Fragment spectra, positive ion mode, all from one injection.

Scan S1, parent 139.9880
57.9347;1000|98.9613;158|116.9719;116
Likely inorganic or metal-containing ion. Retention 8.5 min.

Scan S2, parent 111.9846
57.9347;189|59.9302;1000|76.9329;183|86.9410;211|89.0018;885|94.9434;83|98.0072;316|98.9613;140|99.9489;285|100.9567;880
Likely inorganic or metal-containing ion. Retention 8.6 min.

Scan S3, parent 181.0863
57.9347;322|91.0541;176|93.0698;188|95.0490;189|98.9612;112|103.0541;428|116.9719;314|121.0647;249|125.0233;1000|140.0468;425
Likely formula C10H12O3 ([M+H]+, ion C10H13O3+). Class: Phenols. Retention 8.6 min.
Possible structures for C10H12O3 [M+H]+ (probability): C=CCc1cc(O)c(O)c(OC)c1 11%; other 89%
Peaks: 140.0468 C7H8O3+•; 125.0233 C6H5O3+ loss of C4H8; 121.0647 C8H9O+ loss of C2H4O2; 103.0541 C8H7+ loss of C2H6O3; 95.0490 C6H7O+ loss of C4H6O2; 93.0698 C7H9+ loss of C3H4O3; 91.0541 C7H7+ loss of C3H6O3

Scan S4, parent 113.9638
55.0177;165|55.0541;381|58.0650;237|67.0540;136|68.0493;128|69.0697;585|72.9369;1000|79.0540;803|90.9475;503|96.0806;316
No annotation. Retention 8.5 min.

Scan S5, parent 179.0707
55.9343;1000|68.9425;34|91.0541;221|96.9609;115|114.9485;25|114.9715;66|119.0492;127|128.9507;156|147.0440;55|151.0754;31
Tentative composition C10H11O3+. Another ion of the same compound would help confirm this. Some main peaks are unassigned, so the spectrum may be mixed. Retention 8.7 min.

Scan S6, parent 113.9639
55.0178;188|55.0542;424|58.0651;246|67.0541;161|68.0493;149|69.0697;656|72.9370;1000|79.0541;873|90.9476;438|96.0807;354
Unassigned. Retention 8.7 min.

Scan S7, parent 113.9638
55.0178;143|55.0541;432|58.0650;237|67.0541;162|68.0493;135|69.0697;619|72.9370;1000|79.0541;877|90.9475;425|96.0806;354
No annotation. Retention 8.6 min.

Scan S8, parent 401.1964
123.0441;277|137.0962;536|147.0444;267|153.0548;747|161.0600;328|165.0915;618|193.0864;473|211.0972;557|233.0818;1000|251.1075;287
Tentative composition C23H29O6+. Retention 8.5 min.
Peaks: 211.0972 C11H15O4+ loss of C12H14O2; 193.0864 C11H13O3+; 165.0915 C10H13O2+; 161.0600 C10H9O2+; 153.0548 C8H9O3+; 147.0444 C9H7O2+; 137.0962 C9H13O+; 123.0441 C7H7O2+

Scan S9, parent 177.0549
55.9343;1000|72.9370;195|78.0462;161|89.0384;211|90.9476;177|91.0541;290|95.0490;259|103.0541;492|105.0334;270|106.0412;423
Ion formula C10H9O3+; adduct and structure open. May be an in-source fragment. Retention 8.6 min.
Peaks: 106.0412 C7H6O+•; 105.0334 C7H5O+ loss of C3H4O2; 103.0541 C8H7+ loss of C2H2O3; 95.0490 C6H7O+ loss of C4H2O2; 91.0541 C7H7+ loss of C3H2O3; 89.0384 C7H5+ loss of C3H4O3; 78.0462 C6H6+•

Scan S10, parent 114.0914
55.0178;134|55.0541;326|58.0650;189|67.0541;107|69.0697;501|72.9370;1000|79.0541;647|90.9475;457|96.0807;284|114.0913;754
Likely formula C6H11NO ([M+H]+, ion C6H12NO+). Retention 8.4 min.
Possible structures (probability): Caprolactam, OC1=NCCCCC1 as [M+H]+ 12%; Aminocaproic acid, NCCCCCC(=O)O as [M+H-H2O]+ 4%; Leucine, CC(C)CC(N)C(=O)O as [M+H-H2O]+ 4%; 3-iminohexan-2-one, CCCC(=N)C(C)=O as [M+H]+ 3%; other 77%
Peaks: 114.0913 C6H12NO+ (precursor); 96.0807 C6H10N+ loss of H2O; 79.0541 C6H7+ loss of H2O + NH3; 69.0697 C5H9+ loss of CH3NO; 67.0541 C5H7+ loss of CH5NO; 58.0650 C3H8N+ loss of C3H4O; 55.0541 C4H7+ loss of C2H5NO; 55.0178 C3H3O+ loss of C3H9N

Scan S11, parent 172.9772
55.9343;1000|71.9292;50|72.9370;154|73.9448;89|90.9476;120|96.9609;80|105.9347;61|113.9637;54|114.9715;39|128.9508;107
Likely inorganic or metal-containing ion. Retention 8.5 min.

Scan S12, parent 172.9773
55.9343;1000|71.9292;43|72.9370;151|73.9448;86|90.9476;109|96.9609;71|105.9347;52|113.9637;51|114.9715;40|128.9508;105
Likely inorganic or metal-containing ion. Retention 8.6 min.

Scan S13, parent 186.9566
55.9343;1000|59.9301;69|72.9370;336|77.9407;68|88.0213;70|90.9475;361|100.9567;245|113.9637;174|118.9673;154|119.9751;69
Likely inorganic or metal-containing ion. Retention 8.7 min.

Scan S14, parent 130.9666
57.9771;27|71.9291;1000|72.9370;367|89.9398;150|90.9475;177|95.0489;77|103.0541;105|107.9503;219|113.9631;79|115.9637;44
Likely inorganic or metal-containing ion. Retention 8.5 min.

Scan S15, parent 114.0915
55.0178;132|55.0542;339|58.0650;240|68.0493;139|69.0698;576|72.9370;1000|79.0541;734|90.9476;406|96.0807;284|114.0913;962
Likely formula C6H11NO ([M+H]+, ion C6H12NO+). Retention 8.7 min.
Possible structures (probability): Caprolactam, OC1=NCCCCC1 as [M+H]+ 12%; Aminocaproic acid, NCCCCCC(=O)O as [M+H-H2O]+ 4%; Leucine, CC(C)CC(N)C(=O)O as [M+H-H2O]+ 4%; 3-iminohexan-2-one, CCCC(=N)C(C)=O as [M+H]+ 3%; other 77%
Peaks: 114.0913 C6H12NO+ (precursor); 96.0807 C6H10N+ loss of H2O; 79.0541 C6H7+ loss of H2O + NH3; 69.0698 C5H9+ loss of CH3NO; 68.0493 C4H6N+ loss of C2H6O; 58.0650 C3H8N+ loss of C3H4O; 55.0542 C4H7+ loss of C2H5NO; 55.0178 C3H3O+ loss of C3H9N

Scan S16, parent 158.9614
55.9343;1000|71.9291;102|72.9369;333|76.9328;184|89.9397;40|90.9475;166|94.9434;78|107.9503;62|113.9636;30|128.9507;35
Likely inorganic or metal-containing ion. Retention 8.4 min.

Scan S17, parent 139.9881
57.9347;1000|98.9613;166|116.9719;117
Likely inorganic or metal-containing ion. Retention 8.6 min.

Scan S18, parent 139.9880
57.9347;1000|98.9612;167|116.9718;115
Likely inorganic or metal-containing ion. Retention 8.4 min.

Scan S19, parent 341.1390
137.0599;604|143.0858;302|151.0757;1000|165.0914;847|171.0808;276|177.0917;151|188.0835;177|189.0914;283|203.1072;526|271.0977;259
Likely formula C20H20O5 ([M+H]+, ion C20H21O5+). Retention 8.7 min.
Possible structures for C20H20O5 [M+H]+ (probability): COc1cc(C2Oc3c(OC)cc(C=CC=O)cc3C2C)ccc1O 16%; Denudadione C, C=CCC12C=C(OC)C(=O)C(C1=O)C(c1ccc3c(c1)OCO3)C2C 6%; Burchellin, C=CCC12C=C(OC)C(=O)C=C1OC(c1ccc3c(c1)OCO3)C2C 5%; other 73%
Peaks: 203.1072 C13H15O2+ loss of C7H6O3; 189.0914 C12H13O2+ loss of C8H8O3; 188.0835 C12H12O2+•; 177.0917 C11H13O2+ loss of C9H8O3; 171.0808 C12H11O+ loss of C8H10O4; 165.0914 C10H13O2+ loss of C10H8O3; 151.0757 C9H11O2+ loss of C11H10O3; 143.0858 C11H11+ loss of C9H10O5; 137.0599 C8H9O2+

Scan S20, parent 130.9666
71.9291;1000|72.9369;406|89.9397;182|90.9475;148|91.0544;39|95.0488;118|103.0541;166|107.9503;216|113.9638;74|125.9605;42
Likely inorganic or metal-containing ion. Retention 8.6 min.

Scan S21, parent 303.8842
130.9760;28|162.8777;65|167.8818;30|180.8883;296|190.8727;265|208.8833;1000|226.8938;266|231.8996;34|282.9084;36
Likely inorganic or metal-containing ion. Retention 8.5 min.

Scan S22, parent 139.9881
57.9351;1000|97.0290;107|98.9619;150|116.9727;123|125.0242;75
Likely inorganic or metal-containing ion. Retention 8.7 min.

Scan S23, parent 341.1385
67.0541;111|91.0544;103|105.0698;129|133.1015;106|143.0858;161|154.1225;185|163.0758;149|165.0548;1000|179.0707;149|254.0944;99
Likely formula C20H20O5 ([M+H]+, ion C20H21O5+). Retention 8.6 min.
Possible structures (probability): Futoenone, COC1=CC23CC(CC(c4ccc5c(c4)OCO5)C2C)OC3=CC1=O as [M+H]+ 21%; C=CCC12CC=CC(=O)C1(O)OC(c1cc(OC)c3c(c1)OCO3)C2C as [M+H-H2O]+ 3%; other 76%
Peaks: 179.0707 C10H11O3+ loss of C10H10O2; 165.0548 C9H9O3+ loss of C11H12O2; 163.0758 C10H11O2+ loss of C10H10O3; 143.0858 C11H11+ loss of C9H10O5; 133.1015 C10H13+; 105.0698 C8H9+; 91.0544 C7H7+; 67.0541 C5H7+

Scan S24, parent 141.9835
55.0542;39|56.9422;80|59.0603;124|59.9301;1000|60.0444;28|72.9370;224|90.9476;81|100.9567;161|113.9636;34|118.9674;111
Likely inorganic or metal-containing ion. Retention 8.7 min.

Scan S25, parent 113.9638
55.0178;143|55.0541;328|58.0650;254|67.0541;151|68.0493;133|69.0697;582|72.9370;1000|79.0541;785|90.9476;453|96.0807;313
Unassigned. Retention 8.6 min.

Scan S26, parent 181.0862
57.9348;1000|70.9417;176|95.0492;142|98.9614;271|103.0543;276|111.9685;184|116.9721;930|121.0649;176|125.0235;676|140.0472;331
Ion formula C10H13O3+; adduct and structure open. May be an in-source fragment. Some main peaks are unassigned, so the spectrum may be mixed. Retention 8.7 min.

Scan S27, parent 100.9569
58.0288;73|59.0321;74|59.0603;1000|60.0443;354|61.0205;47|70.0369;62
Not annotated. Retention 8.7 min.

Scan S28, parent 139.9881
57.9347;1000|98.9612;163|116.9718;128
Likely inorganic or metal-containing ion. Retention 8.5 min.

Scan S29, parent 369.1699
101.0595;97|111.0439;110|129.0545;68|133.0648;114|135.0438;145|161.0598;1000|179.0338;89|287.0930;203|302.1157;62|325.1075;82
Likely formula C22H24O5 ([M+H]+, ion C22H25O5+). Retention 8.6 min.
Peaks: 325.1075 C19H17O5+ loss of C3H8; 179.0338 C9H7O4+ loss of C13H18O; 161.0598 C10H9O2+; 135.0438 C8H7O2+; 133.0648 C9H9O+; 129.0545 C6H9O3+; 111.0439 C6H7O2+; 101.0595 C5H9O2+

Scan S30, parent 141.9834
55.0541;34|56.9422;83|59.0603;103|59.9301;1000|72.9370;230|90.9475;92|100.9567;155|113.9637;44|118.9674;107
Likely inorganic or metal-containing ion. Retention 8.6 min.

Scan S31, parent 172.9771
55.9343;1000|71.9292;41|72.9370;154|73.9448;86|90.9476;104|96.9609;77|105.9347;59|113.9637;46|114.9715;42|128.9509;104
Likely inorganic or metal-containing ion. Retention 8.4 min.

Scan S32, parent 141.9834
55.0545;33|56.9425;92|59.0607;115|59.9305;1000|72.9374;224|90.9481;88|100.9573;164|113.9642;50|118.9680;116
Likely inorganic or metal-containing ion. Retention 8.5 min.

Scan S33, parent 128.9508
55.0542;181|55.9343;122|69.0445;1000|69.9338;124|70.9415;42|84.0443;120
Tentative composition C2H3Cl2O2+. This spectrum alone may not be enough to confirm it. Some main peaks are unassigned, so the spectrum may be mixed. Retention 8.4 min.

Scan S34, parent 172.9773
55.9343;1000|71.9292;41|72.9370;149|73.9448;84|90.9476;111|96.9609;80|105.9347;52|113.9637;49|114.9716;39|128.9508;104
Likely inorganic or metal-containing ion. Retention 8.7 min.

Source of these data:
Sample origin: Piper
Mass spectrometer: Orbitrap ID-X
Preparation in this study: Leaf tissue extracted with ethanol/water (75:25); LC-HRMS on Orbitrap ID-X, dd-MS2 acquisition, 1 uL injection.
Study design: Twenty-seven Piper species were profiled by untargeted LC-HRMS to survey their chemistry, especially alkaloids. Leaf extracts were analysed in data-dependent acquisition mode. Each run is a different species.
Run details: extract: ethanol/water 75:25; method: LC-HRMS Orbitrap ID-X, dd-MS2, 1 uL injection; material: leaf
Data set: Piper Plants LC-HRMS Screening
